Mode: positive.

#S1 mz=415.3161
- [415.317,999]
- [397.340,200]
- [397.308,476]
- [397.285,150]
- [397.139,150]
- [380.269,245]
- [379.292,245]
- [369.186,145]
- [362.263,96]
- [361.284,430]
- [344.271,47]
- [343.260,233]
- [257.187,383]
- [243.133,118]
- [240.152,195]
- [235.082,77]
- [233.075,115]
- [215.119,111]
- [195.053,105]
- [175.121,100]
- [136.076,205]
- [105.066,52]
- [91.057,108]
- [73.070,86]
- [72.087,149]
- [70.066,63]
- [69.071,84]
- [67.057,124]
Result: Losses from the precursor: H2O to 397.308, 3 H2O to 361.284. Best ion formula, uncertain: C22H43N2O5+. This ion alone may not settle the call. (p = 0.64). RT 967 s.

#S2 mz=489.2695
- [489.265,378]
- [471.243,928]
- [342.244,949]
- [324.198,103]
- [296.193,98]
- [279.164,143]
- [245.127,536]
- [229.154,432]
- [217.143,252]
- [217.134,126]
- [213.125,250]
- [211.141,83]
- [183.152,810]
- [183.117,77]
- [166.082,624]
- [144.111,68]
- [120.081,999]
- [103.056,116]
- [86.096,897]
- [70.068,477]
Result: Fragments with one fitting formula: 120.081 C8H10N+, 86.096 C5H12N+. Often a marker: 120.081 (phenylalanine immonium), 86.096 (leucine or isoleucine immonium); isomers are possible. Formula: undetermined. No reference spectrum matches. RT 965 s.

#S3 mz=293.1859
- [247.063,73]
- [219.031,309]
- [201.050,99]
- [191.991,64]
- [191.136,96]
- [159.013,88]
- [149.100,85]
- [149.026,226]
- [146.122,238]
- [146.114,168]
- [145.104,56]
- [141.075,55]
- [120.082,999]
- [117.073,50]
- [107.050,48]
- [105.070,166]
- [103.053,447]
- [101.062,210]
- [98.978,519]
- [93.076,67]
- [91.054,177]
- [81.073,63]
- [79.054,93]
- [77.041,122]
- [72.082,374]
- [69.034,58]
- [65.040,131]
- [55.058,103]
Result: Likely formula C16H24N2O3 ([M+H]+, ion C16H25N2O3+). RT 976 s.

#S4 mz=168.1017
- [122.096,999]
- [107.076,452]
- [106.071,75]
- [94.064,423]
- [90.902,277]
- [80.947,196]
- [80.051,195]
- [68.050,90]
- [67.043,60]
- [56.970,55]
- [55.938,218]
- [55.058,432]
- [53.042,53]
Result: Losses from the precursor: CH2O2 to 122.096. Main product ions: 122.096 C8H12N+, 94.064 C6H8N+, 80.051 C5H6N+, 68.050 C4H6N+. Tentatively 3-methyl-2-pyrrol-1-ylbutanoic acid, CC(C)C(C(=O)O)n1cccc1 (C9H13NO2, [M+H]+). (p = 0.54). RT 975 s.
Chance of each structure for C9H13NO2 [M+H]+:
3-methyl-2-pyrrol-1-ylbutanoic acid, CC(C)C(C(=O)O)n1cccc1 (0.54)
not listed (0.46)

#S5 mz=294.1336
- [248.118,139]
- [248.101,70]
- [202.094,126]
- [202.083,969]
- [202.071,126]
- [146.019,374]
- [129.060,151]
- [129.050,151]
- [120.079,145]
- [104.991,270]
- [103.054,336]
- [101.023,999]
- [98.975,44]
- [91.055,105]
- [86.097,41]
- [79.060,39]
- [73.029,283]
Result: Losses from the precursor: C8H13NO5 to 91.055. Likely formula C15H19NO5 ([M+H]+, ion C15H20NO5+). (p = 0.86). RT 970 s.
Chance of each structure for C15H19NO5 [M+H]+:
2-[(4-ethoxy-4-oxobutanoyl)amino]-3-phenylpropanoic acid, CCOC(=O)CCC(=O)NC(Cc1ccccc1)C(=O)O (0.13)
3-[(4-ethoxy-4-oxobutanoyl)amino]-2-phenylpropanoic acid, CCOC(=O)CCC(=O)NCC(C(=O)O)c1ccccc1 (0.11)
3-[3-[(4-ethoxy-4-oxobutanoyl)amino]phenyl]propanoic acid, CCOC(=O)CCC(=O)Nc1cccc(CCC(=O)O)c1 (0.07)
2-[(4-ethoxy-4-oxobutanoyl)amino]-3,5-dimethylbenzoic acid, CCOC(=O)CCC(=O)Nc1c(C)cc(C)cc1C(=O)O (0.04)
not listed (0.65)

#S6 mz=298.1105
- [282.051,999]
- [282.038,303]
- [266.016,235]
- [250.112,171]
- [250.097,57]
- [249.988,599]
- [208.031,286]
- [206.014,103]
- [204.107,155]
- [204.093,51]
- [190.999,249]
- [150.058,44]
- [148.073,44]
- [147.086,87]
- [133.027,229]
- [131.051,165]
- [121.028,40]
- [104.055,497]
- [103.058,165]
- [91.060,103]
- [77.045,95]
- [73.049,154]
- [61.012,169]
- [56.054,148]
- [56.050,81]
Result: Best ion formula, uncertain: C14H20NO4S+. Some main peaks are unassigned, so the spectrum may be mixed. RT 976 s.

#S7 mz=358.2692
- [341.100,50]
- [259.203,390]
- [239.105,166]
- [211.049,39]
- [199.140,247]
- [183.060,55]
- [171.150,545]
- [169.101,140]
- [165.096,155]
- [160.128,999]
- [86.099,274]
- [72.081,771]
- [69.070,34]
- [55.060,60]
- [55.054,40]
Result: Fragments with one fitting formula: 72.081 C4H10N+. Formula: undetermined. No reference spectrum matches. RT 965 s.

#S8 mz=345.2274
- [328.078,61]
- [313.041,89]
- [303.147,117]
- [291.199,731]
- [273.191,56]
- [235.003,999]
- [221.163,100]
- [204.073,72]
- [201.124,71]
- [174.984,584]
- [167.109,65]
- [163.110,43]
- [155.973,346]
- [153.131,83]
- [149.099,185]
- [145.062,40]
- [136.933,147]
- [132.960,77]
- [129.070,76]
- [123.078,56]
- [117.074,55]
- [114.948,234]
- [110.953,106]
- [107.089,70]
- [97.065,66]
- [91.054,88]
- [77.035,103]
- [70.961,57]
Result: Fragments with one fitting formula: 129.070 C10H9+, 97.065 C6H9O+, 91.054 C7H7+. Formula: undetermined. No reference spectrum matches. RT 973 s.

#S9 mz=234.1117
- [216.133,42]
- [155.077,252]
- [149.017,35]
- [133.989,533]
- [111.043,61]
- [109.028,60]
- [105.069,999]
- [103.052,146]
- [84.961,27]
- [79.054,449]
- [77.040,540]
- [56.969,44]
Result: Losses from the precursor: C5H7NO3 to 105.069. Best ion formula, uncertain: C13H16NO3+. This ion alone may not settle the call. RT 976 s.

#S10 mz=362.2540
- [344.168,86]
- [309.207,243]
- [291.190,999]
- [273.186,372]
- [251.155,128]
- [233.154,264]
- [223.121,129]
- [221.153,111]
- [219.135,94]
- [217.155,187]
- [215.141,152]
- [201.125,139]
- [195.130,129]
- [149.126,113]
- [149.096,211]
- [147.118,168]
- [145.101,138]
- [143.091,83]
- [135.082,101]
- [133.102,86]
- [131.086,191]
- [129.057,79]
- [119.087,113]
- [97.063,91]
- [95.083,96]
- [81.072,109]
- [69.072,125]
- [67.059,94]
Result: Fragments with one fitting formula: 147.118 C11H15+, 145.101 C11H13+, 133.102 C10H13+, 131.086 C10H11+, 119.087 C9H11+. Formula: undetermined. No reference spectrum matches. RT 970 s.

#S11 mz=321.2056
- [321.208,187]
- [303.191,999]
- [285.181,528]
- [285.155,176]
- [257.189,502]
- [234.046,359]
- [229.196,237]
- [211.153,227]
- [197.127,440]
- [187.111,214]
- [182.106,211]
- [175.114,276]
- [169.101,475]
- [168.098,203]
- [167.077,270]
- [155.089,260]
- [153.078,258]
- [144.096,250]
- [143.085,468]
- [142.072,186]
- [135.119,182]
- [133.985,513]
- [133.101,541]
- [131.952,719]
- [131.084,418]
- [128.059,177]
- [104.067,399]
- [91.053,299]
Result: Ion formula C19H29O4+; adduct and structure open. Some main peaks are unassigned, so the spectrum may be mixed. RT 973 s.

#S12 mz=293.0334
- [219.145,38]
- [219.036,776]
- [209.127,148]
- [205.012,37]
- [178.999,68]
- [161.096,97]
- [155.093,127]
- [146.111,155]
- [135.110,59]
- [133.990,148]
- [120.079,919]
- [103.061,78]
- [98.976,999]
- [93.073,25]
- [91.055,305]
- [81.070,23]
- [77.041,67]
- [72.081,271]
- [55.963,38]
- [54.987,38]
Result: Fragments with one fitting formula: 91.055 C7H7+, 72.081 C4H10N+. Often a marker: 91.055 (benzyl or tropylium); isomers are possible. Formula: undetermined. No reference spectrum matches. RT 973 s.

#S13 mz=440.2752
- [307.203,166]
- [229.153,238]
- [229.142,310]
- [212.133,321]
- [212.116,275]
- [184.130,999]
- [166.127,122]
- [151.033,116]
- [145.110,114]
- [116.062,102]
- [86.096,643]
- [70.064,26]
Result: Likely formula C22H37N3O6 ([M+H]+, ion C22H38N3O6+). A better scan would help confirm this. (p = 0.73). RT 970 s.

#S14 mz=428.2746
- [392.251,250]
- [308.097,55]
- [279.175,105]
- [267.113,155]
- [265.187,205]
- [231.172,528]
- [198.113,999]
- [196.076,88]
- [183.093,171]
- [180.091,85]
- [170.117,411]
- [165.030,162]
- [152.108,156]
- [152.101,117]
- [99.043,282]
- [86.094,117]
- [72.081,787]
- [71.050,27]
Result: Fragment formulas: 198.113 C10H16NO3+, 165.030 C7H5N2O3+, 152.108 C9H14NO+, 72.081 C4H10N+. Best ion formula, uncertain: C21H38N3O6+. (p = 0.53). RT 969 s.
Chance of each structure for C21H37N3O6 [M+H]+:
CC(C)CC(NC(=O)C(CO)NC(=O)C1CCCCC1)C(=O)NC(C(=O)O)C(C)C (0.38)
not listed (0.62)

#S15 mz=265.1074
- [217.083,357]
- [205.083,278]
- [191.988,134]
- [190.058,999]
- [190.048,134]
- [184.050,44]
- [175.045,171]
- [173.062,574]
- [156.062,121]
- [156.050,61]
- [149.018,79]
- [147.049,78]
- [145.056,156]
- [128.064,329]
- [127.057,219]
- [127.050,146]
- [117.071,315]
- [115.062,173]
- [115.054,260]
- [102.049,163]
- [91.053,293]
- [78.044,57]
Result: Fragments with one fitting formula: 127.050 C5H7N2O2+, 117.071 C9H9+, 115.054 C9H7+. Formula: undetermined. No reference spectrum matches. RT 977 s.

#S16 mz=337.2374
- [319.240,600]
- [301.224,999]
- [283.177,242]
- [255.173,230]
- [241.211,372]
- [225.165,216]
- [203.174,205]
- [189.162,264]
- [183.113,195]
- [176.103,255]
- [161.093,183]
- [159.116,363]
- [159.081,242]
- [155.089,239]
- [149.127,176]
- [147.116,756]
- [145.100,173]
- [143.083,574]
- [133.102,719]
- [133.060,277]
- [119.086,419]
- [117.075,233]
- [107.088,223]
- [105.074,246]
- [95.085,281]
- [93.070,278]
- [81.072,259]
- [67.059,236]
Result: Best ion formula, uncertain: C20H33O4+. RT 973 s.

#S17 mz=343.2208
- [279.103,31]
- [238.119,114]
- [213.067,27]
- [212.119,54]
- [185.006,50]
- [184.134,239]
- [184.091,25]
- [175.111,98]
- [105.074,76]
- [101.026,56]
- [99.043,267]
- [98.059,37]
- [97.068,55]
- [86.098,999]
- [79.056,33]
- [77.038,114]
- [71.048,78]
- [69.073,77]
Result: Best ion formula, uncertain: C17H31N2O5+. This ion alone may not settle the call. Some main peaks are unassigned, so the spectrum may be mixed. RT 965 s.

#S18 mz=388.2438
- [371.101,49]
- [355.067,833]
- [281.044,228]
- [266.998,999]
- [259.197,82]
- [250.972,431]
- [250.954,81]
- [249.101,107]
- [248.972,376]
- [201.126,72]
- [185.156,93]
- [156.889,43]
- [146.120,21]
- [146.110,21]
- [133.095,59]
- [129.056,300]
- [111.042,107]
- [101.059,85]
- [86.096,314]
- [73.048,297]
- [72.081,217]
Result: Reads as siloxane background ion. (p = 0.95). RT 973 s.

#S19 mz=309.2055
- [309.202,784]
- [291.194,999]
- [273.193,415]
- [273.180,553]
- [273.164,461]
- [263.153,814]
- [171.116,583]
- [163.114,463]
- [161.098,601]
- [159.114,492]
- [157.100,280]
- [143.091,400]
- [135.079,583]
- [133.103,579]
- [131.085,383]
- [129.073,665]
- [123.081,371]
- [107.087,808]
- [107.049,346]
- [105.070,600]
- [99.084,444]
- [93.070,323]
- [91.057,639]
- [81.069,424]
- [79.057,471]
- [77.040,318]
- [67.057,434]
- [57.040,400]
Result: Fragments with one fitting formula: 131.085 C10H11+, 123.081 C8H11O+, 105.070 C8H9+, 93.070 C7H9+, 77.040 C6H5+. Formula: undetermined. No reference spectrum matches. RT 970 s.

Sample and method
Source given for the study: vinegar
MS platform: Agilent 5977B,  TripleTOF5600
Material: commercial vinegar
Title: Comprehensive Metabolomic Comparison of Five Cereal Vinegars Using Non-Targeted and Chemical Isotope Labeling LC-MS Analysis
